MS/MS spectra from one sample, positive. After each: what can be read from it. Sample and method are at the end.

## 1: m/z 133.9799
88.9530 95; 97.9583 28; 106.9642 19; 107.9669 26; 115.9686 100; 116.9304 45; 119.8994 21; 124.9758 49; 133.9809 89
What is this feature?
Reads as inorganic or metal-containing ion. Estimated probability 0.80. Retention time: 1.6 min.

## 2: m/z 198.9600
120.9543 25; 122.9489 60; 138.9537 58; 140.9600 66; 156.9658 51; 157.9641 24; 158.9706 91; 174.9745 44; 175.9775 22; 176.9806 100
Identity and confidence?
Reads as inorganic or metal-containing ion. Estimated probability 0.80. Retention time: 1.6 min.

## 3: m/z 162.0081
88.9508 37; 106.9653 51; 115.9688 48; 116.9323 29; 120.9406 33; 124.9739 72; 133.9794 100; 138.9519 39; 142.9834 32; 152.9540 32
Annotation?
Reads as inorganic or metal-containing ion. A better scan would help confirm this. Estimated probability 0.78. Retention time: 1.6 min.

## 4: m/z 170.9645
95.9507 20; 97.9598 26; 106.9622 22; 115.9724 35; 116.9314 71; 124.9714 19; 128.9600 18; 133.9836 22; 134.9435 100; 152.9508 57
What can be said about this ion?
Reads as inorganic or metal-containing ion. Estimated probability 0.80. Retention time: 1.6 min.

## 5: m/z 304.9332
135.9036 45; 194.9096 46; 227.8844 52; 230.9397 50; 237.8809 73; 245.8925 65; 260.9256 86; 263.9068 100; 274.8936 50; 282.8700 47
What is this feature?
Reads as inorganic or metal-containing ion. Estimated probability 0.65. Retention time: 1.6 min.

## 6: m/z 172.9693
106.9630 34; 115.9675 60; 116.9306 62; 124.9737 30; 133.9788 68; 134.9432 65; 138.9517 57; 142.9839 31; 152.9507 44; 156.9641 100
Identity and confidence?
Reads as inorganic or metal-containing ion. Estimated probability 0.65. Retention time: 1.6 min.

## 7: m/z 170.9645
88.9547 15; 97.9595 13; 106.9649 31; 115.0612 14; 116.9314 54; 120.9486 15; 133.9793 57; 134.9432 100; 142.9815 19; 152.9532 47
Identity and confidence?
Reads as inorganic or metal-containing ion. Estimated probability 0.80. Retention time: 1.6 min.

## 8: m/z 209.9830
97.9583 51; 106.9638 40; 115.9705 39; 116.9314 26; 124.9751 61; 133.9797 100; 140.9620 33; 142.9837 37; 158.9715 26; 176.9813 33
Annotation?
Reads as inorganic or metal-containing ion. Estimated probability 0.65. Retention time: 1.6 min.

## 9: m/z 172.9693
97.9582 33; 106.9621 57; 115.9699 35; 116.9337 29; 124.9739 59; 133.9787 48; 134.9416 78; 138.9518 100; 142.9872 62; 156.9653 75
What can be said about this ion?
Reads as inorganic or metal-containing ion. Estimated probability 0.80. Retention time: 1.7 min.

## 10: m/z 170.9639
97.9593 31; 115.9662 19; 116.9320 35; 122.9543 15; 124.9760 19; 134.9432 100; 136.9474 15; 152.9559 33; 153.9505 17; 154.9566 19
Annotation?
Reads as inorganic or metal-containing ion. Estimated probability 0.65. Retention time: 1.7 min.

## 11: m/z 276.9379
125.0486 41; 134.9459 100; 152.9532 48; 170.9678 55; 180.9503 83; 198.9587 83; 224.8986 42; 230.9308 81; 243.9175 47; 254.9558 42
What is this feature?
Reads as inorganic or metal-containing ion. Estimated probability 0.65. Retention time: 1.7 min.

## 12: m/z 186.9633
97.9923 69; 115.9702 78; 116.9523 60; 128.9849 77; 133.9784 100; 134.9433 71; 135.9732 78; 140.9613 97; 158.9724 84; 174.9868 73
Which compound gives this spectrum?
Reads as inorganic or metal-containing ion. Estimated probability 0.65. Retention time: 1.7 min.

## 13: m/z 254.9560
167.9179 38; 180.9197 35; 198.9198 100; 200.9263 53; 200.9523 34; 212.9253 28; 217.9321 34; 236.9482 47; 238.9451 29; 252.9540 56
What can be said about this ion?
Reads as inorganic or metal-containing ion. Estimated probability 0.65. Retention time: 1.8 min.

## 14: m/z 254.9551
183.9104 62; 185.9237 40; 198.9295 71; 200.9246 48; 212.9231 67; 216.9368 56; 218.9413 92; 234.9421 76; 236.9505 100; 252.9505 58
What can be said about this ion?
Reads as inorganic or metal-containing ion. Estimated probability 0.65. Retention time: 1.8 min.

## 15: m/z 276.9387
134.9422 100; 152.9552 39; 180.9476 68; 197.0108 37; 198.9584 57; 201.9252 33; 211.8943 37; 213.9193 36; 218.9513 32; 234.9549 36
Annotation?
Reads as inorganic or metal-containing ion. Estimated probability 0.65. Retention time: 1.8 min.

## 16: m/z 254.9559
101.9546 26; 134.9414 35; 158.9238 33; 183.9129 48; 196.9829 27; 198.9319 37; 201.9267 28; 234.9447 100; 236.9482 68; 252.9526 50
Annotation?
Reads as inorganic or metal-containing ion. Estimated probability 0.65. Retention time: 1.8 min.

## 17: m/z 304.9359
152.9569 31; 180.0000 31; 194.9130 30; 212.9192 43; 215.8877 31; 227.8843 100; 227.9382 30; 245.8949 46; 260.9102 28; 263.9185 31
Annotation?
Reads as inorganic or metal-containing ion. Estimated probability 0.65. Retention time: 1.9 min.

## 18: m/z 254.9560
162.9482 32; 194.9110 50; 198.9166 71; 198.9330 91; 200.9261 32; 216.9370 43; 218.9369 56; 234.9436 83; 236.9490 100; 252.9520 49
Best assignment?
Reads as inorganic or metal-containing ion. Estimated probability 0.65. Retention time: 1.9 min.

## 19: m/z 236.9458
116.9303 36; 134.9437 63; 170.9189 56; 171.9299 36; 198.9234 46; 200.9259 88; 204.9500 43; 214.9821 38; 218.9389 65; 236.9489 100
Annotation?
Reads as inorganic or metal-containing ion. Estimated probability 0.65. Retention time: 1.9 min.

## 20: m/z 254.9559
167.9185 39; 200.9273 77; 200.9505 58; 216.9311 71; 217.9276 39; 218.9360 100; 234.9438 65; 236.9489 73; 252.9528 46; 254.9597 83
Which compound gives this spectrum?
Reads as inorganic or metal-containing ion. Estimated probability 0.65. Retention time: 1.9 min.

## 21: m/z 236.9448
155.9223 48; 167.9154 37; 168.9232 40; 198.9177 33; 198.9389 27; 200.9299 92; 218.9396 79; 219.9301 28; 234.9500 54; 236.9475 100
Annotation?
Reads as inorganic or metal-containing ion. Estimated probability 0.65. Retention time: 2.0 min.

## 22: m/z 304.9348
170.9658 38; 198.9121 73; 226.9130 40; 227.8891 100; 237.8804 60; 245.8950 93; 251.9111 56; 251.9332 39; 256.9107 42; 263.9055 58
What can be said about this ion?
Reads as inorganic or metal-containing ion. Estimated probability 0.65. Retention time: 2.0 min.

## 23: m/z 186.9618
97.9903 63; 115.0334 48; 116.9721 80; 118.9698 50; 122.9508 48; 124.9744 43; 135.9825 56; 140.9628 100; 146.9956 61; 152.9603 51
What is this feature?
Reads as inorganic or metal-containing ion. Estimated probability 0.65. Retention time: 2.0 min.

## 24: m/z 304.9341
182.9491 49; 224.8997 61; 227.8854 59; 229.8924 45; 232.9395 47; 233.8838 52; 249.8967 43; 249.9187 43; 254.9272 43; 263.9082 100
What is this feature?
Reads as inorganic or metal-containing ion. Estimated probability 0.65. Retention time: 2.0 min.

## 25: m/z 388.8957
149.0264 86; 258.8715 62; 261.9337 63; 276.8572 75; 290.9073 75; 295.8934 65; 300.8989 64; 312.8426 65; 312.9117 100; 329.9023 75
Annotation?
Reads as inorganic or metal-containing ion. Estimated probability 0.65. Retention time: 2.0 min.

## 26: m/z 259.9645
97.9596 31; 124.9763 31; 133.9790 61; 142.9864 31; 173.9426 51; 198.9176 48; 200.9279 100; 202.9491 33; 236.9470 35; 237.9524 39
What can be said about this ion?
Reads as inorganic or metal-containing ion. Estimated probability 0.65. Retention time: 2.0 min.

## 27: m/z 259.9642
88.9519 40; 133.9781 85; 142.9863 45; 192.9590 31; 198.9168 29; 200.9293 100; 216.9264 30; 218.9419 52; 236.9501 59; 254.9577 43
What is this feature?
Reads as inorganic or metal-containing ion. Estimated probability 0.65. Retention time: 2.1 min.

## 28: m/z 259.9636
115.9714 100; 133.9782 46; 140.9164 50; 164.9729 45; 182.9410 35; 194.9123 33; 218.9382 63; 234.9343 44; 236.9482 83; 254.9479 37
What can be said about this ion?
Reads as inorganic or metal-containing ion. Estimated probability 0.65. Retention time: 2.1 min.

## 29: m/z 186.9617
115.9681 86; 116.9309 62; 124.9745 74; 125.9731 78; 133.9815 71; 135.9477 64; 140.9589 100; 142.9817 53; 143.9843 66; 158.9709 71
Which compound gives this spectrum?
Reads as inorganic or metal-containing ion. Estimated probability 0.65. Retention time: 2.1 min.

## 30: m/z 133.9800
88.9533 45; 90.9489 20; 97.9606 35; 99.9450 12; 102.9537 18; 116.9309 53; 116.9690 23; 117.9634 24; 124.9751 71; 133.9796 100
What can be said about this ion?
Reads as inorganic or metal-containing ion. Estimated probability 0.65. Retention time: 2.1 min.

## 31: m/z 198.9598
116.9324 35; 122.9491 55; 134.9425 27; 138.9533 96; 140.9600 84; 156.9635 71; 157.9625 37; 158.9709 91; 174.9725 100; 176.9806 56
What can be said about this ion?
Reads as inorganic or metal-containing ion. Estimated probability 0.80. Retention time: 2.1 min.

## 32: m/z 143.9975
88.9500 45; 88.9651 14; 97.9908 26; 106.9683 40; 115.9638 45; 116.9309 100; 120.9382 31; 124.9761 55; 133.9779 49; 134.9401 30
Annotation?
Reads as inorganic or metal-containing ion. Estimated probability 0.80. Retention time: 2.1 min.

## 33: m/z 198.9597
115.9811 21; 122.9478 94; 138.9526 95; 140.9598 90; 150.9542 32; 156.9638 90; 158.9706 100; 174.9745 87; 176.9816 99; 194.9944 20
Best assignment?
Reads as inorganic or metal-containing ion. Estimated probability 0.80. Retention time: 2.1 min.

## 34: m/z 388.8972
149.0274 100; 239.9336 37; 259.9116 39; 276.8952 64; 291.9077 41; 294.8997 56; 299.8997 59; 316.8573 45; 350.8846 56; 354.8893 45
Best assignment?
Reads as inorganic or metal-containing ion. Estimated probability 0.65. Retention time: 2.1 min.

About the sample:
Source: Homo sapiens
Mass spectrometer: maXis
Study design: Mucus samples from cystic fibrosis patients (paired lung and sinus), non-CF sinusitis patients and healthy controls were profiled by LC-MS/MS. The design allows comparing sample site (lung vs sinus) within patients.
Preparation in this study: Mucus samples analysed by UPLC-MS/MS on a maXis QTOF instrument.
Sample metadata: material: sinus mucus
Project: CF sinusitis samples
